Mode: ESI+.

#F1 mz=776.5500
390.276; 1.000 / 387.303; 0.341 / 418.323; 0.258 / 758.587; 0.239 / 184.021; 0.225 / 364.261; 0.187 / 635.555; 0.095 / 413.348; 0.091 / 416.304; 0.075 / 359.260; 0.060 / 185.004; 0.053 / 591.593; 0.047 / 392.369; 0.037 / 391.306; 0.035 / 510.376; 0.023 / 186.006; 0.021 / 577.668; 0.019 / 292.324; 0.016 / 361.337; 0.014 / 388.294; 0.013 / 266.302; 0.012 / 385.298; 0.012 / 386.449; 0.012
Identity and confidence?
Best ion formula, uncertain: C45H79NO7P+. Class: Glycerophospholipids. This scan alone may not settle the call. Confidence 0.85. It comes off at 45.4 min.
Assigned peaks: 364.261: C25H34NO+; 387.303: C29H39+; 390.276: C27H36NO+

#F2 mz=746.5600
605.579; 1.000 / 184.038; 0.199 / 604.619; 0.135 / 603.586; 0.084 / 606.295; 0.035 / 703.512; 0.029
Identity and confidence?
Best ion formula, uncertain: C41H81NO8P+. This scan alone may not settle the call. It comes off at 45.4 min.

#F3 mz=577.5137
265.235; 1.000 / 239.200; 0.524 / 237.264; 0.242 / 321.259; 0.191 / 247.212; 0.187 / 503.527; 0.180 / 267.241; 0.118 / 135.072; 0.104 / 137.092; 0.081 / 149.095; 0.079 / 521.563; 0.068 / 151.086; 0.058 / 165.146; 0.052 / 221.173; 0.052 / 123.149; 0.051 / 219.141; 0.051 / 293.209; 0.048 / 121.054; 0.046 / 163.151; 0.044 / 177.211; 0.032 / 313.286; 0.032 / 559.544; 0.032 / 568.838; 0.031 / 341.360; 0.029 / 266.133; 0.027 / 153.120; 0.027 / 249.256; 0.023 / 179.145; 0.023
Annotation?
Composition C37H69O4+; not identified further. This scan alone may not settle the call. It comes off at 45.6 min.

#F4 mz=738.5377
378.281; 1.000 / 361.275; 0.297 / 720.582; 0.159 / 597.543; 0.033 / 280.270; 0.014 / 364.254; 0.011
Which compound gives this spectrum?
Best ion formula, uncertain: C42H77NO7P+. It comes off at 45.8 min.

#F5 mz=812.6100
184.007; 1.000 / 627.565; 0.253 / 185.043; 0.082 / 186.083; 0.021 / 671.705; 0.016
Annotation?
Best ion formula, uncertain: C46H87NO8P+. It comes off at 45.9 min.

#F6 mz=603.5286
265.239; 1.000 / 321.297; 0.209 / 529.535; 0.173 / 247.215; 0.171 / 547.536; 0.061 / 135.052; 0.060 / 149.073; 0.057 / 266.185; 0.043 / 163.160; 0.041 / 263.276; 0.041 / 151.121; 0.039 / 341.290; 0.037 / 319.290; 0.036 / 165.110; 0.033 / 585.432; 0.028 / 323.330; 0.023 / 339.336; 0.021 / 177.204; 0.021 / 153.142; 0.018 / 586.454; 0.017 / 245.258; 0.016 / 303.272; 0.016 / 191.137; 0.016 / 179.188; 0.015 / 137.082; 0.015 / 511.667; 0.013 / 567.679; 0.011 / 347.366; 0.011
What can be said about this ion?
Composition C39H71O4+; not identified further. This scan alone may not settle the call. It comes off at 46.0 min.

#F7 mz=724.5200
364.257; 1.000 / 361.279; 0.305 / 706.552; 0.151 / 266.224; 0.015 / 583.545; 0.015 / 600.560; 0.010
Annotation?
Best ion formula, uncertain: C41H75NO7P+. Confidence 0.60. It comes off at 46.1 min.
Assigned peaks: 364.257: C18H39NO4P+

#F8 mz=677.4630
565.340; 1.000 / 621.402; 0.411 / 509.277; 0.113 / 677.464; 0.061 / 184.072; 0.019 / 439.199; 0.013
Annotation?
Best ion formula, uncertain: C43H66O4P+. Confidence 0.52. It comes off at 46.3 min.
Assigned peaks: 509.277: C31H42O4P+; 565.340: C35H50O4P+; 621.402: C39H58O4P+ loss of C4H8; 677.464: C43H66O4P+ (precursor)

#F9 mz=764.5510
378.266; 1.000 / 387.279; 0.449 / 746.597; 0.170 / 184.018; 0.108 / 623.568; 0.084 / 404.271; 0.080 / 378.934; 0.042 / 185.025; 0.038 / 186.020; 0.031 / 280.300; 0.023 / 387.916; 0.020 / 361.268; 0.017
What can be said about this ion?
Best ion formula, uncertain: C44H79NO7P+. This scan alone may not settle the call. Confidence 0.67. It comes off at 46.6 min.

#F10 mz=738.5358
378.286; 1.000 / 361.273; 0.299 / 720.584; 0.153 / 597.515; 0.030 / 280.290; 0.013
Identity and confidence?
Composition C42H77NO7P+; not identified further. This scan alone may not settle the call. Confidence 0.97. It comes off at 46.8 min.

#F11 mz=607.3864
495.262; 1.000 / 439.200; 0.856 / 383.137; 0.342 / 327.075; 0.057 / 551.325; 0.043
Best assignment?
C38H56O4P+; most likely C38H55O4P as [M+H]+. No structure assigned. Class: Organic phosphoric acids and derivatives. Confidence 0.88. It comes off at 47.1 min.
Structure candidates for C38H55O4P [M+H]+, most likely first: CC(C)(C)c1ccc(OP(=O)(Oc2ccc(C(C)(C)C)cc2C(C)(C)C)Oc2ccc(C(C)(C)C)cc2C(C)(C)C)cc1 (in silico), p=0.16; (2-tert-butylphenyl) bis(2,4-ditert-butylphenyl) phosphate, CC(C)(C)c1ccc(OP(=O)(Oc2ccccc2C(C)(C)C)Oc2ccc(C(C)(C)C)cc2C(C)(C)C)c(C(C)(C)C)c1, p=0.04; none of these, p=0.80
Assigned peaks: 327.075: C18H16O4P+; 383.137: C22H24O4P+; 439.200: C26H32O4P+; 495.262: C30H40O4P+; 551.325: C34H48O4P+ loss of C4H8

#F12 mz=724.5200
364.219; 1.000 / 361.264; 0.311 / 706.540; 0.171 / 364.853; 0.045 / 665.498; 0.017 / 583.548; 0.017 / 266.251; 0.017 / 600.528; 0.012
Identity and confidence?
Composition C41H75NO7P+; not identified further. This scan alone may not settle the call. It comes off at 47.2 min.

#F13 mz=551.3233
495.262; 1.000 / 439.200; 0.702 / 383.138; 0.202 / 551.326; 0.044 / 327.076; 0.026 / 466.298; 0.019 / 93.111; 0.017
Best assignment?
[M+H]+ of C34H47O4P; a weak lead is bis(2,4-ditert-butylphenyl) phenyl phosphate, CC(C)(C)c1ccc(OP(=O)(Oc2ccccc2)Oc2ccc(C(C)(C)C)cc2C(C)(C)C)c(C(C)(C)C)c1 or something close to it. Confidence 0.52. It comes off at 47.2 min.
Structure candidates for C34H47O4P [M+H]+, most likely first: bis(2,4-ditert-butylphenyl) phenyl phosphate, CC(C)(C)c1ccc(OP(=O)(Oc2ccccc2)Oc2ccc(C(C)(C)C)cc2C(C)(C)C)c(C(C)(C)C)c1, p=0.34; none of these, p=0.66
Assigned peaks: 383.138: C22H24O4P+; 439.200: C26H32O4P+; 495.262: C30H40O4P+ loss of C4H8; 551.326: C34H48O4P+ (precursor)

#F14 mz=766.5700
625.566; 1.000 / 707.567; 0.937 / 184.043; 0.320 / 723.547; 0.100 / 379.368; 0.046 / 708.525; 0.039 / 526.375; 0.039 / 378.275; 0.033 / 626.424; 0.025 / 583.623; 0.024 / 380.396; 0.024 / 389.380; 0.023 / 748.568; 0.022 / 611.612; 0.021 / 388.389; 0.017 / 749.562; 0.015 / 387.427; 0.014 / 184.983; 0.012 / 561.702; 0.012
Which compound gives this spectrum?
Best ion formula, uncertain: C44H81NO7P+. This scan alone may not settle the call. Confidence 0.62. It comes off at 47.2 min.
Assigned peaks: 707.567: C43H80O5P+ loss of CHNO2

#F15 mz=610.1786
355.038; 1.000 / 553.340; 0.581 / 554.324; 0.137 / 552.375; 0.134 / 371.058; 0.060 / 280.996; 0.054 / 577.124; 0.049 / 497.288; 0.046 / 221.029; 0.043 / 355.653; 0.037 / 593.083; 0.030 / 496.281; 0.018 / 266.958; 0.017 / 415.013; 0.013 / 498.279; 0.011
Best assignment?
Reads as siloxane background ion. This scan alone may not settle the call. Confidence 0.93. It comes off at 47.3 min.

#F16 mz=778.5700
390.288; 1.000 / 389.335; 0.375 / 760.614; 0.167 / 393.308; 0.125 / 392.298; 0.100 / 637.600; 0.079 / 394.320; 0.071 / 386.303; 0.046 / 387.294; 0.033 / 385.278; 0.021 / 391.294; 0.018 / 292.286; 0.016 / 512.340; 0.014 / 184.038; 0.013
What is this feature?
Composition C45H81NO7P+; not identified further. This scan alone may not settle the call. Confidence 0.92. It comes off at 47.3 min.
Assigned peaks: 386.303: C25H40NO2+; 393.308: C21H46O4P+

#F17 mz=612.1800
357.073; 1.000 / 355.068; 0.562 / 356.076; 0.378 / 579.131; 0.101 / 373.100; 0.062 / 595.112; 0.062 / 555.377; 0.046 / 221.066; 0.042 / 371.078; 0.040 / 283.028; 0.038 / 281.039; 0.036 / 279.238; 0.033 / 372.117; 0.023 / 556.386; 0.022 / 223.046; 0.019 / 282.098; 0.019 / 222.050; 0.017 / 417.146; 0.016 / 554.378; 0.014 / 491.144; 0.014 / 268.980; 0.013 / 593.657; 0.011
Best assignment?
Reads as siloxane background ion. This scan alone may not settle the call. Confidence 0.93. It comes off at 47.4 min.

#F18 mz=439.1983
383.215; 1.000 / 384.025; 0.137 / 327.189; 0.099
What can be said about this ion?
Best ion formula, uncertain: C26H32O4P+. This scan alone may not settle the call. It comes off at 47.4 min.

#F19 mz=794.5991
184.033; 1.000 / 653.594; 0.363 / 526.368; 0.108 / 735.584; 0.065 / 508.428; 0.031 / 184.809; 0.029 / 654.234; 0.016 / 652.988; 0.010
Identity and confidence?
Best ion formula, uncertain: C46H85NO7P+. This scan alone may not settle the call. It comes off at 47.8 min.

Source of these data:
Source: Homo sapiens
Mass spectrometer: LTQ Orbitrap Velos
Preparation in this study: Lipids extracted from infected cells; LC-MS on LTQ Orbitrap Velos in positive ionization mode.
Time: 24 h post-infection
Method: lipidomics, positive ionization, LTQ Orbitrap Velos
Treatment: mock infection
Strain: 2B4
Dose: MOI 5
Material: cells
Title: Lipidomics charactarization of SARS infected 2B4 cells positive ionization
